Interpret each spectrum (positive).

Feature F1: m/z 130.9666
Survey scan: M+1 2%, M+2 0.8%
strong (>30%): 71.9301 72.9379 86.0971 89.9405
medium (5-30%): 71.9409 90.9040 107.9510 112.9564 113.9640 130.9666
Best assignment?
Likely iron adduct ion: FeC2H5NO2+. Estimated probability 0.97. Retention 87 s. Collision energy 30.

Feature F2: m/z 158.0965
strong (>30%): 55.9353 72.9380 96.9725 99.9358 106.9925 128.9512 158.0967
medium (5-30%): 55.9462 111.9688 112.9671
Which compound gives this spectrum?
Tentative composition C11H12N+. Possibly formed in the source. Much of the strong signal is not assigned to this ion. The spectrum may be mixed. Retention 87 s. Collision energy 30.

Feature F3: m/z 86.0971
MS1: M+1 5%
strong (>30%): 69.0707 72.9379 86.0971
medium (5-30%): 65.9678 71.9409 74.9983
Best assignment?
Tentative composition C5H12N+. Retention 88 s. Collision energy 30.

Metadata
Source: Homo sapiens
Acquired on: Thermo Q Exactive Orbitrap
Time: 24 h
Treatment: normoxia (control)
Method: positive mode, reversed phase
Strain: T24 bladder cancer cell line
Material: cultured cells
Run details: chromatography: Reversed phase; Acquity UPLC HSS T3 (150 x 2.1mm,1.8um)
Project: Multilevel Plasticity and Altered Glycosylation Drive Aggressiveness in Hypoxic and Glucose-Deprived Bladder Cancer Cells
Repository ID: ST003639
